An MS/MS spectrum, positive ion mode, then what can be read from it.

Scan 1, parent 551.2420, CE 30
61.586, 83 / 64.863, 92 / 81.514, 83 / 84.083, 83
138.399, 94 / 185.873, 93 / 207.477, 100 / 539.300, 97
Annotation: Ion formula probably C30H40KO7+. Another ion of the same compound would help confirm this. Some main peaks are unassigned, so the spectrum may be mixed.
